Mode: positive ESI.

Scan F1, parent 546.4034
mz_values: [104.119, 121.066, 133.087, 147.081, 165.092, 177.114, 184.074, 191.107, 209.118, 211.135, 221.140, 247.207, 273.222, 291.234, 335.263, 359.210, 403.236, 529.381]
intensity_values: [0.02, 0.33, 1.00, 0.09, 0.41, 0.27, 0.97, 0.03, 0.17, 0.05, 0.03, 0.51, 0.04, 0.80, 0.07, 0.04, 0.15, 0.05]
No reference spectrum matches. No confident formula. By mass alone: 133.087 C6H13O3+, 121.066 C8H9O+. Commonly read as 133.087 (polyethylene glycol unit), though other structures fit. Retention 7.2 min.

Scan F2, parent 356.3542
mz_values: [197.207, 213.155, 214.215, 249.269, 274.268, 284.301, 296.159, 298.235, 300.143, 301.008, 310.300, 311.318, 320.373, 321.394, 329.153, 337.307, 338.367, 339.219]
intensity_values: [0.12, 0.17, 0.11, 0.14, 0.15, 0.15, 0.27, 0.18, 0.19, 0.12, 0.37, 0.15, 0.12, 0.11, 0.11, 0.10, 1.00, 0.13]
Ion formula probably C22H46NO2+. Much of the strong signal is not assigned to this ion. Retention 7.2 min.

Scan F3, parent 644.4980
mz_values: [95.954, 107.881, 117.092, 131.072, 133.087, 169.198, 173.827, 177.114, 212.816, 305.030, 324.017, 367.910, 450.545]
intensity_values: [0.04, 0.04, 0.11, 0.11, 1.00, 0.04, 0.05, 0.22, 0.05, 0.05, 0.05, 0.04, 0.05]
[M+NH4]+ of C32H66O11; a weak lead is CCCCCCCCCCCCOCCOCCOCCOCCOCCOCCOCCOCCOCCOCCO or something close to it. Likely class: Organooxygen compounds. Retention 7.2 min.
Ranked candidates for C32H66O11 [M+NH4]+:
CCCCCCCCCCCCOCCOCCOCCOCCOCCOCCOCCOCCOCCOCCO (67%)
something else (33%)
Assigned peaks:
117.092: C6H13O2+
131.072: C6H11O3+
133.087: C6H13O3+
177.114: C8H17O4+

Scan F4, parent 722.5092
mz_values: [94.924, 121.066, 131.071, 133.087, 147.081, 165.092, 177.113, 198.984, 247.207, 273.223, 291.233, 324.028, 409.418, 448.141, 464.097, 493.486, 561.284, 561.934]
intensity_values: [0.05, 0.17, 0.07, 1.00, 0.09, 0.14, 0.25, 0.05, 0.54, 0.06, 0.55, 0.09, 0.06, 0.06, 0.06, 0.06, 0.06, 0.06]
[M+NH4]+ of C37H68O12; a weak lead is CCCCCCCCCc1ccc(OCCOCCOCCOCCOCCOCCOCCOCCOCCOCCOCCO)cc1 or something close to it. Likely class: Phenol ethers. Retention 7.2 min.
Ranked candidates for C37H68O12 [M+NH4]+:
CCCCCCCCCc1ccc(OCCOCCOCCOCCOCCOCCOCCOCCOCCOCCOCCO)cc1 (39%)
CCCCCCC(C)(C)c1ccc(OCCOCCOCCOCCOCCOCCOCCOCCOCCOCCOCCO)cc1 (5%)
CCC(C)CCC(CC)c1ccc(OCCOCCOCCOCCOCCOCCOCCOCCOCCOCCOCCO)cc1 (5%)
CCCCCC(C)(CC)c1ccc(OCCOCCOCCOCCOCCOCCOCCOCCOCCOCCOCCO)cc1 (4%)
something else (47%)
Assigned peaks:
121.066: C8H9O+
131.071: C6H11O3+
133.087: C6H13O3+
147.081: C10H11O+
165.092: C10H13O2+
177.113: C8H17O4+
247.207: C17H27O+
273.223: C19H29O+
291.233: C19H31O2+

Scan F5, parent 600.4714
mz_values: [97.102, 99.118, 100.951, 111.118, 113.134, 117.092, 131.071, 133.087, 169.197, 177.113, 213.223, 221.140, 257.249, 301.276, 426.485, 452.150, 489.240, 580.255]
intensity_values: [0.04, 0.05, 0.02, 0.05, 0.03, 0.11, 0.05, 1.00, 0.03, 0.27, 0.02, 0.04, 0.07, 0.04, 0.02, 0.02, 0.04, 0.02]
Likely Polidocanol, CCCCCCCCCCCCOCCOCCOCCOCCOCCOCCOCCOCCOCCO or a close isomer (C30H62O10, [M+NH4]+). Likely class: Organooxygen compounds. Retention 7.3 min.
Ranked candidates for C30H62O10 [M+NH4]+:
Polidocanol, CCCCCCCCCCCCOCCOCCOCCOCCOCCOCCOCCOCCOCCO (75%)
something else (25%)
Assigned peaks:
97.102: C7H13+
99.118: C7H15+
111.118: C8H15+
117.092: C6H13O2+
131.071: C6H11O3+
133.087: C6H13O3+
177.113: C8H17O4+
221.140: C10H21O5+
257.249: C16H33O2+

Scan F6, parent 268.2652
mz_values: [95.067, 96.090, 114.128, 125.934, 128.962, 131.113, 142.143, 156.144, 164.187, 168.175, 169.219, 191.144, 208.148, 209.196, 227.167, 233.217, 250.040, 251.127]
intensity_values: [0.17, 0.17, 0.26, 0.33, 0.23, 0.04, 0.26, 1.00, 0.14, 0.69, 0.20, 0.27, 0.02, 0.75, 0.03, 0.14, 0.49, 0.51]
Ion formula probably C17H34NO+. A better scan would help confirm this. Much of the strong signal is not assigned to this ion. Retention 7.3 min.

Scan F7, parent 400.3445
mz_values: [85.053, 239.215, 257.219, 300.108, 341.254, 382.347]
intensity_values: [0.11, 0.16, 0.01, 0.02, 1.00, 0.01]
Ion formula probably C23H46NO4+. Retention 7.4 min.

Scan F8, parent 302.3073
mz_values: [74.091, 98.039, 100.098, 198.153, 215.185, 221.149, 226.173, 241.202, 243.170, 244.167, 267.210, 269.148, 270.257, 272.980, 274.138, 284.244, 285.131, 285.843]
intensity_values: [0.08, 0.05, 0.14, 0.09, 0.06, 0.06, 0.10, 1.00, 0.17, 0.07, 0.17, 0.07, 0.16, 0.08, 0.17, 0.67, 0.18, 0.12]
Ion formula probably C18H40NO2+. Much of the strong signal is not assigned to this ion. Retention 7.5 min.

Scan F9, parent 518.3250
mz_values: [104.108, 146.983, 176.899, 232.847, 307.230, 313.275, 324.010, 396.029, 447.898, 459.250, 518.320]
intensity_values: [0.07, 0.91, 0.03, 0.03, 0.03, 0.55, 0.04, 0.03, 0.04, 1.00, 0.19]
A weak lead: LPC 16:0, C24H50NO7P, [M+Na]+. Retention 7.5 min.
Assigned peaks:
104.108: C5H14NO+
146.983: C2H5NaO4P+
313.275: C19H37O3+
459.250: C21H41NaO7P+ (loss of C3H9N)
518.320: precursor

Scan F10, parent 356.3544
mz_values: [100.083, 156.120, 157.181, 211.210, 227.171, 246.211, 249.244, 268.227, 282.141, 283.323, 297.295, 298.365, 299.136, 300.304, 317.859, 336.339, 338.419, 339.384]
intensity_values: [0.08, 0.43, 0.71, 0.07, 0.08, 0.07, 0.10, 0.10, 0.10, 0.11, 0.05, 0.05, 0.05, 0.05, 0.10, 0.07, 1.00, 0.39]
Ion formula probably C22H46NO2+. Much of the strong signal is not assigned to this ion. Retention 7.6 min.

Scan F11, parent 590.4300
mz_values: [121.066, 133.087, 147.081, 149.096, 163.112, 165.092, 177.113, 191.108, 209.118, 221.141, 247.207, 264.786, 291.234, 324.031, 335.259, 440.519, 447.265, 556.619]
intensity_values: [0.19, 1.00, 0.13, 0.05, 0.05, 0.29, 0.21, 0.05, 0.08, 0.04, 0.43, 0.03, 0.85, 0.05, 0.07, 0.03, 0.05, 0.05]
[M+NH4]+ of C31H56O9; a weak lead is CCCCCCCCCc1ccc(OCCOCCOCCOCCOCCOCCOCCOCCO)cc1 or something close to it. Retention 7.6 min.
Ranked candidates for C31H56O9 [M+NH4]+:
CCCCCCCCCc1ccc(OCCOCCOCCOCCOCCOCCOCCOCCO)cc1 (29%)
CCC(C)CCC(CC)c1ccc(OCCOCCOCCOCCOCCOCCOCCOCCO)cc1 (4%)
CCCCCCC(C)(C)c1ccc(OCCOCCOCCOCCOCCOCCOCCOCCO)cc1 (4%)
CCCCC(CCCC)c1ccc(OCCOCCOCCOCCOCCOCCOCCOCCO)cc1 (3%)
something else (60%)
Assigned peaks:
121.066: C8H9O+
147.081: C10H11O+
149.096: C10H13O+
163.112: C11H15O+
165.092: C10H13O2+
191.108: C12H15O2+
209.118: C12H17O3+
247.207: C17H27O+
291.234: C19H31O2+

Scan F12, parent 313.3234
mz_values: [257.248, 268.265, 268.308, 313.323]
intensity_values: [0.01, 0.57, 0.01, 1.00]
C19H41N2O+; most likely C19H40N2O as [M+H]+. No structure assigned. Retention 7.6 min.
Ranked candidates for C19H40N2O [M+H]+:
N-[3-(dimethylamino)propyl]tetradecanamide, CCCCCCCCCCCCCC(=O)NCCCN(C)C (43%)
N-[3-(dimethylamino)propyl]-2-hexyloctanamide, CCCCCCC(CCCCCC)C(=O)NCCCN(C)C (7%)
N-[2-(dimethylamino)ethyl]-N-methyltetradecanamide, CCCCCCCCCCCCCC(=O)N(C)CCN(C)C (5%)
N-[2-(dimethylamino)ethyl]pentadecanamide, CCCCCCCCCCCCCCC(=O)NCCN(C)C (4%)
something else (41%)
Assigned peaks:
268.265: C17H34NO+ (loss of C2H7N)
313.323: precursor

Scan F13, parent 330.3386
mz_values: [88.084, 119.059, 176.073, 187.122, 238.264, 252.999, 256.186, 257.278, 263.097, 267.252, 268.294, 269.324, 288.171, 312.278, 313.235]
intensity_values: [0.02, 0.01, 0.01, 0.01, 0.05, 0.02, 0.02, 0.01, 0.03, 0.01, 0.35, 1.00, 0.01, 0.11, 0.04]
Ion formula probably C20H44NO2+. A better scan would help confirm this. Much of the strong signal is not assigned to this ion. Retention 7.7 min.

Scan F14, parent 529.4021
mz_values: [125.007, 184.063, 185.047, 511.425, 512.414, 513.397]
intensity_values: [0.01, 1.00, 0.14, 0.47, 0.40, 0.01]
Ion formula probably C32H53N2O4+. A better scan would help confirm this. Retention 7.7 min.

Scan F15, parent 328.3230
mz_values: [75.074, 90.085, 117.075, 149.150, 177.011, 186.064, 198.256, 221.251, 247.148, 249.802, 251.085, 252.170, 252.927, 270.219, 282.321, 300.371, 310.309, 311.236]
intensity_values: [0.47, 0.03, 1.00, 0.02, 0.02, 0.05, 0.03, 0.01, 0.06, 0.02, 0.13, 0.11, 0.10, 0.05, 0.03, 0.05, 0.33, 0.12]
Ion formula probably C20H42NO2+. Much of the strong signal is not assigned to this ion. Retention 7.8 min.

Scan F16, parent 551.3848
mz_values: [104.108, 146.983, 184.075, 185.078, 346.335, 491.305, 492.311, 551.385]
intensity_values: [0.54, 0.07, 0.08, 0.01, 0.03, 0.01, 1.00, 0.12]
Ion formula probably C32H52N2NaO4+. Another ion of the same compound would help confirm this. Retention 7.9 min.
Assigned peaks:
104.108: C5H14NO+
184.075: C10H11NNaO+
492.311: C29H43NNaO4+ (loss of C3H9N)
551.385: precursor

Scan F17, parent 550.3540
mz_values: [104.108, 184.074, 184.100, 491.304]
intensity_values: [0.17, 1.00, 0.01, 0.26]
C27H53NO8P+; most likely C27H52NO8P as [M+H]+. No structure assigned. Likely class: Glycerophospholipids. Retention 7.9 min.
Ranked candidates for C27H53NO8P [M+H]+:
CCCCCCCCC=CCCCCCCCC(=O)OCC(COP(=O)(O)OCC[N+](C)(C)C)OC=O (18%)
CCCCCCCCC=CCCCCCCCC(=O)OC(COC=O)COP(=O)(O)OCC[N+](C)(C)C (6%)
something else (76%)
Assigned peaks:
104.108: C5H14NO+
184.074: C5H15NO4P+

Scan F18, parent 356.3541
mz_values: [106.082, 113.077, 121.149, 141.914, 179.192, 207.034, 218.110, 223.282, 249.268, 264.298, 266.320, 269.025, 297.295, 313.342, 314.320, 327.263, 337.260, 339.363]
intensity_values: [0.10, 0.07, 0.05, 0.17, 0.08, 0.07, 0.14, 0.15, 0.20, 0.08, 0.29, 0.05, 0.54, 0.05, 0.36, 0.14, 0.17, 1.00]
Ion formula probably C22H46NO2+. Much of the strong signal is not assigned to this ion. Retention 8.1 min.

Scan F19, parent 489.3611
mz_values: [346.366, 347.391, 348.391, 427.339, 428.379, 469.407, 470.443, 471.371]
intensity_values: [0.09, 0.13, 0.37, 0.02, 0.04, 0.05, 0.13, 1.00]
Ion formula C30H49O5+; adduct and structure open. A better scan would help confirm this. Much of the strong signal is not assigned to this ion. Retention 8.1 min.

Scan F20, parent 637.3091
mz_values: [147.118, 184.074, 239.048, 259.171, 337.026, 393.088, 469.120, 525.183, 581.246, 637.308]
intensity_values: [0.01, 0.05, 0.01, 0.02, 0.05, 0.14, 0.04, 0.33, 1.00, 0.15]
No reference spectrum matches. Candidate ion formulas, none certain: C29H49O15+ (96% of fragment height). The first would be C29H48O15 as [M+H]+. Assuming C29H49O15+: assigned ions: 581.246 C25H41O15+, 525.183 C21H33O15+, 393.088 C11H21O15+, 337.026 C7H13O15+. Neutral losses: C4H8 to 581.246. Retention 8.1 min.

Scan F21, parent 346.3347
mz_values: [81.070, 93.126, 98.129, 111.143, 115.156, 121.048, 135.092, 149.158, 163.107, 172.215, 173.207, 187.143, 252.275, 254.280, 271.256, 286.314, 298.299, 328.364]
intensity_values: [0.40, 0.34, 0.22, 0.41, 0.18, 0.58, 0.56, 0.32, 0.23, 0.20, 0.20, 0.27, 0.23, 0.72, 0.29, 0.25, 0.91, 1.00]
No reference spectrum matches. No confident formula. Neutral losses: C2H4O2 to 286.314. Retention 8.2 min.

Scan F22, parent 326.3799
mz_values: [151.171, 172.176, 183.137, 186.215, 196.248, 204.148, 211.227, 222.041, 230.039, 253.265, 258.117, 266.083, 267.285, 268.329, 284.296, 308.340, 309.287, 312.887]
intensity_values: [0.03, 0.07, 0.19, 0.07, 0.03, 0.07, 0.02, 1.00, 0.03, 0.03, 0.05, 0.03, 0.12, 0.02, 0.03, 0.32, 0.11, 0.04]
Ion formula probably C22H48N+. Much of the strong signal is not assigned to this ion. Retention 8.3 min.

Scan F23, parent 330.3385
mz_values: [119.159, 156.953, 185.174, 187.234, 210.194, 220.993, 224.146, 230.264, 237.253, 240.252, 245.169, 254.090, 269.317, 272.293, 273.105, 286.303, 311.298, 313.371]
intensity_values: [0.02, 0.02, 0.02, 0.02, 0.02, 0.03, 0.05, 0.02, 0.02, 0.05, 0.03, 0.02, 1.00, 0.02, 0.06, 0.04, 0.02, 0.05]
Ion formula probably C20H44NO2+. Much of the strong signal is not assigned to this ion. Retention 8.3 min.

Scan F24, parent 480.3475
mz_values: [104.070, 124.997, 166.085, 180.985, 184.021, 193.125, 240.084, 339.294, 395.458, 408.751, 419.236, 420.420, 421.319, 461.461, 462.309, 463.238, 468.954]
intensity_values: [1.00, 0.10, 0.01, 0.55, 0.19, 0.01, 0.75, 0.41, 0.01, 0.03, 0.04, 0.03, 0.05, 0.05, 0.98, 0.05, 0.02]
Ion formula probably C24H51NO6P+. A better scan would help confirm this. Retention 8.3 min.

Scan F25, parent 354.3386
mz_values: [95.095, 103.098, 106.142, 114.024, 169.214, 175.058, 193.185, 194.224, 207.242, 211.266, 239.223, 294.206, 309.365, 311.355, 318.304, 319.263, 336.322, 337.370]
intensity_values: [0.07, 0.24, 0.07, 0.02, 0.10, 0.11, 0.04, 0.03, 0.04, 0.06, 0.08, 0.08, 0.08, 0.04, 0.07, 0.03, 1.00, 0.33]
Ion formula probably C22H44NO2+. A better scan would help confirm this. Much of the strong signal is not assigned to this ion. Retention 8.3 min.

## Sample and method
Sample origin: Homo sapiens
Acquired on: LTQ Orbitrap Velos
Study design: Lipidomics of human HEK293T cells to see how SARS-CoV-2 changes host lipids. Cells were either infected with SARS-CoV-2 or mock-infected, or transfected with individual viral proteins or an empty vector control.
Time: 48 h
Material: cells
Treatment: viral protein NSP2 plasmid
Strain: HEK293T
Project: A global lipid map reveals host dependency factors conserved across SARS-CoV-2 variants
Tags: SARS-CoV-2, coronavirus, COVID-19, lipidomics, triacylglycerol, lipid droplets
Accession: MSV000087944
